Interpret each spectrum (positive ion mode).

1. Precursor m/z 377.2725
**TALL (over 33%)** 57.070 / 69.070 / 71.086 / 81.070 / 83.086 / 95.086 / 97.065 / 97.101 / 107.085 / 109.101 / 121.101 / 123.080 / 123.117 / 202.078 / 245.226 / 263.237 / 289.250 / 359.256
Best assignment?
Small ions: 109.101 C8H13+, 107.085 C8H11+, 97.101 C7H13+, 97.065 C6H9O+, 95.086 C7H11+, 83.086 C6H11+, 81.070 C6H9+, 71.086 C5H11+, 69.070 C5H9+, 57.070 C4H9+. No formula scored well. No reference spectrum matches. tR 597 s.

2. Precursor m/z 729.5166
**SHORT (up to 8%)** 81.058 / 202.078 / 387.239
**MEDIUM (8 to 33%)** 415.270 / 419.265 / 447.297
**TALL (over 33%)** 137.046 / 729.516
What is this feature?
Small ions: 137.046 C5H5N4O+. Candidate ion formulas, none certain: C41H69N4O7+ 0.19. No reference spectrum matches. tR 595 s.

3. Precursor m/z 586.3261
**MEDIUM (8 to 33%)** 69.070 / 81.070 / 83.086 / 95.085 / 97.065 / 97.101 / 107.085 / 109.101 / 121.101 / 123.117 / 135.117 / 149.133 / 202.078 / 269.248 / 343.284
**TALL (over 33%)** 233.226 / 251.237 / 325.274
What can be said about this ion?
Small ions: 149.133 C11H17+, 135.117 C10H15+, 109.101 C8H13+, 107.085 C8H11+, 97.101 C7H13+, 97.065 C6H9O+, 95.085 C7H11+, 83.086 C6H11+, 81.070 C6H9+, 69.070 C5H9+. No formula scored well. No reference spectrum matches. tR 584 s.

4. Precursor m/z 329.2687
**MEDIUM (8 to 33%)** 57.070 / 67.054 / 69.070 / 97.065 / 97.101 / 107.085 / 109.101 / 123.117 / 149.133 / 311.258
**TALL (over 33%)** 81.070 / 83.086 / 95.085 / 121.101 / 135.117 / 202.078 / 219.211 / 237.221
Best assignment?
The ion is C19H37O4+. Class: Glycerolipids. tR 581 s.
Peak formulas, by exact mass: 57.070 = C4H9+ | 67.054 = C5H7+ | 69.070 = C5H9+ | 81.070 = C6H9+ | 83.086 = C6H11+ | 95.085 = C7H11+ | 97.065 = C6H9O+ | 97.101 = C7H13+ | 107.085 = C8H11+ | 109.101 = C8H13+ | 135.117 = C10H15+ | 149.133 = C11H17+ | 219.211 = C16H27+ | 237.221 = C16H29O+ | 311.258 = C19H35O3+

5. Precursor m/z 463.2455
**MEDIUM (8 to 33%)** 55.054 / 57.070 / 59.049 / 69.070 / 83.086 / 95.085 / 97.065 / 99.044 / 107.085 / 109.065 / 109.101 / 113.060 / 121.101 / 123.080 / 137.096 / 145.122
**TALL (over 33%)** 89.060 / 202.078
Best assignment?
Candidate ion formulas, none certain: C22H40O8P+ 0.71; C27H36NaO5+ 0.11. Top candidate: [M+H]+ of C22H39O8P. If C22H40O8P+: main product ions: 145.122 C8H17O2+, 113.060 C6H9O2+, 109.101 C8H13+, 109.065 C7H9O+, 107.085 C8H11+, 99.044 C5H7O2+, 97.065 C6H9O+, 95.085 C7H11+, 89.060 C4H9O2+, 83.086 C6H11+, 69.070 C5H9+, 59.049 C3H7O+, 57.070 C4H9+, 55.054 C4H7+. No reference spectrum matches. tR 592 s.

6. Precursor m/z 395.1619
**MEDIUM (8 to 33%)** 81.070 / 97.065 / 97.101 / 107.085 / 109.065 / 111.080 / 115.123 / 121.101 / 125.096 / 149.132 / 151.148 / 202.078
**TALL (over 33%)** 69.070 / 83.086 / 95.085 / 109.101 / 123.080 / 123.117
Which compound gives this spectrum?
Likely formula C20H27O6P ([M+H]+, ion C20H28O6P+). A better scan would help confirm this. tR 587 s.
Peak formulas, by exact mass: 69.070 = C5H9+ | 81.070 = C6H9+ | 83.086 = C6H11+ | 95.085 = C7H11+ | 97.065 = C6H9O+ | 97.101 = C7H13+ | 107.085 = C8H11+ | 109.065 = C7H9O+ | 109.101 = C8H13+ | 111.080 = C7H11O+ | 149.132 = C11H17+ | 151.148 = C11H19+
Candidates for C20H27O6P [M+H]+, with the chance of each: CCCCOCCOCCOP(=O)(Oc1ccccc1)Oc1ccccc1 (in silico) (0.16) | something else (0.84)

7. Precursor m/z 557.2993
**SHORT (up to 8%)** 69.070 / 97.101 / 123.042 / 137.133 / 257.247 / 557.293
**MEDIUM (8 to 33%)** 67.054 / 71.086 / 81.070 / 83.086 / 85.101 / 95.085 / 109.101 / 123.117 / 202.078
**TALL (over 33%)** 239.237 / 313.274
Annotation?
Likely the lipid SQMG 16:0 (C25H48O11S, [M+H]+). tR 598 s.
Peak formulas, by exact mass: 67.054 = C5H7+ | 69.070 = C5H9+ | 71.086 = C5H11+ | 81.070 = C6H9+ | 83.086 = C6H11+ | 85.101 = C6H13+ | 95.085 = C7H11+ | 97.101 = C7H13+ | 109.101 = C8H13+ | 137.133 = C10H17+ | 239.237 = C16H31O+ | 257.247 = C16H33O2+ | 313.274 = C19H37O3+ | 557.293 = C25H49O11S+ precursor

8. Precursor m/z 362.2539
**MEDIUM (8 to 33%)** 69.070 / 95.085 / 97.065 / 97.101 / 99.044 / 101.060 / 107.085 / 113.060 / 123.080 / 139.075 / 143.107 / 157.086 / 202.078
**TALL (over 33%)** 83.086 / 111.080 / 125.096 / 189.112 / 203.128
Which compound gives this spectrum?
Likely formula C18H32O6 ([M+NH4]+, ion C18H36NO6+). Class: Fatty Acyls. tR 596 s.
Peak formulas, by exact mass: 69.070 = C5H9+ | 83.086 = C6H11+ | 95.085 = C7H11+ | 97.065 = C6H9O+ | 97.101 = C7H13+ | 99.044 = C5H7O2+ | 101.060 = C5H9O2+ | 107.085 = C8H11+ | 111.080 = C7H11O+ | 113.060 = C6H9O2+ | 139.075 = C8H11O2+ | 143.107 = C8H15O2+ | 157.086 = C8H13O3+ | 189.112 = C9H17O4+ | 203.128 = C10H19O4+

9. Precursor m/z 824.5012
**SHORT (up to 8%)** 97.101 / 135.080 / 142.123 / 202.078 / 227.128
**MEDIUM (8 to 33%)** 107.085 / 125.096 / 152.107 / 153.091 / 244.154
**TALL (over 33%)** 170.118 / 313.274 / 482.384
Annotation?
Likely formula C40H73NO16 ([M+H]+, ion C40H74NO16+). tR 583 s.
Peak formulas, by exact mass: 97.101 = C7H13+ | 107.085 = C8H11+ | 135.080 = C9H11O+ | 142.123 = C8H16NO+ | 152.107 = C9H14NO+ | 153.091 = C9H13O2+ | 170.118 = C9H16NO2+ | 227.128 = C12H19O4+ | 244.154 = C12H22NO4+ | 313.274 = C19H37O3+ | 482.384 = C28H52NO5+

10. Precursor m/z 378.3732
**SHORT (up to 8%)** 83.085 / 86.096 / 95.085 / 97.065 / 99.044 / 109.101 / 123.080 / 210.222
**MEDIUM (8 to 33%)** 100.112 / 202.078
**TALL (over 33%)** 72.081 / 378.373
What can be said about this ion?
Likely formula C25H47NO ([M+H]+, ion C25H48NO+). tR 594 s.
Peak formulas, by exact mass: 72.081 = C4H10N+ | 83.085 = C6H11+ | 86.096 = C5H12N+ | 95.085 = C7H11+ | 97.065 = C6H9O+ | 100.112 = C6H14N+ | 109.101 = C8H13+ | 210.222 = C14H28N+ | 378.373 = C25H48NO+ precursor

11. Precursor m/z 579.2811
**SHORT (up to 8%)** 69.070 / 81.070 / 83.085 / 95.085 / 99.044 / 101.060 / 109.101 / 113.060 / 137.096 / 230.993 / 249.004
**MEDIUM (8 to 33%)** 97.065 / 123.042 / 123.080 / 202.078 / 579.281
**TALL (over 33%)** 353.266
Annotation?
Likely the lipid SQMG 16:0 (C25H48O11S, [M+Na]+). tR 599 s.
Peak formulas, by exact mass: 69.070 = C5H9+ | 81.070 = C6H9+ | 83.085 = C6H11+ | 95.085 = C7H11+ | 97.065 = C6H9O+ | 99.044 = C5H7O2+ | 101.060 = C5H9O2+ | 109.101 = C8H13+ | 113.060 = C6H9O2+ | 123.042 = C5H8NaO2+ | 249.004 = C6H10NaO7S+ | 353.266 = C19H38NaO4+ | 579.281 = C25H48NaO11S+ precursor

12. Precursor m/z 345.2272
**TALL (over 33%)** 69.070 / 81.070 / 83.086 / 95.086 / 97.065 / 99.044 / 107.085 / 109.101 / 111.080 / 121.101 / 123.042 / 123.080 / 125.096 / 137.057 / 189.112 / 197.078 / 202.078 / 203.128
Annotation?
Likely formula C18H32O6 ([M+H]+, ion C18H33O6+). A better scan would help confirm this. tR 596 s.
Peak formulas, by exact mass: 69.070 = C5H9+ | 81.070 = C6H9+ | 83.086 = C6H11+ | 95.086 = C7H11+ | 97.065 = C6H9O+ | 99.044 = C5H7O2+ | 107.085 = C8H11+ | 109.101 = C8H13+ | 111.080 = C7H11O+ | 189.112 = C9H17O4+ | 203.128 = C10H19O4+

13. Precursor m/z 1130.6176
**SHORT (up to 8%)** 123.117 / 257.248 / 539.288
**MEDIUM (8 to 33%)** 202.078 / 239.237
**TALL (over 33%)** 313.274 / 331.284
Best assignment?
Tentatively the lipid SQMG 16:0 (C25H48O11S, [2M+NH4]+). This ion alone may not settle the call. tR 592 s.
Peak formulas, by exact mass: 239.237 = C16H31O+ | 257.248 = C16H33O2+ | 313.274 = C19H37O3+ | 331.284 = C19H39O4+

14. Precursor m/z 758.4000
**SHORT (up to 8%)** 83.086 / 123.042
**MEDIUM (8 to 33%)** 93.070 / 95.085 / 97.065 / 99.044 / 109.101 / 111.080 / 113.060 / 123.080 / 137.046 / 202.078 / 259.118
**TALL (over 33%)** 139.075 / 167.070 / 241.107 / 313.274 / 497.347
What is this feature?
Candidate ion formulas, none certain: C29H59F3N5O14+ 0.87; C41H57N3NaO9+ 0.11. If C29H59F3N5O14+: assigned ions: 313.274 C19H37O3+, 259.118 C12H19O6+, 241.107 C12H17O5+, 167.070 C9H11O3+, 139.075 C8H11O2+, 137.046 C5H5N4O+, 123.042 C5H6F3+, 113.060 C6H9O2+, 111.080 C7H11O+, 109.101 C8H13+, 99.044 C5H7O2+, 97.065 C6H9O+, 95.085 C7H11+, 93.070 C7H9+, 83.086 C6H11+. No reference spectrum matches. tR 599 s.

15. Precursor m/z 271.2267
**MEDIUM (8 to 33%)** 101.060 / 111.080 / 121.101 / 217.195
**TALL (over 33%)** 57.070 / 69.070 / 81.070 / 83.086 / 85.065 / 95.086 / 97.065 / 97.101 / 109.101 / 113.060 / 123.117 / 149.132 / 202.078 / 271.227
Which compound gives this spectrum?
The ion is C16H31O3+. tR 591 s.
Peak formulas, by exact mass: 57.070 = C4H9+ | 69.070 = C5H9+ | 81.070 = C6H9+ | 83.086 = C6H11+ | 85.065 = C5H9O+ | 95.086 = C7H11+ | 97.065 = C6H9O+ | 97.101 = C7H13+ | 101.060 = C5H9O2+ | 109.101 = C8H13+ | 111.080 = C7H11O+ | 113.060 = C6H9O2+ | 149.132 = C11H17+ | 217.195 = C16H25+ | 271.227 = C16H31O3+ precursor

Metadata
Source given for the study: environmental samples
Sample: extract: PPL solid-phase extraction; material: algae extract; method: laboratory 19
Dataset: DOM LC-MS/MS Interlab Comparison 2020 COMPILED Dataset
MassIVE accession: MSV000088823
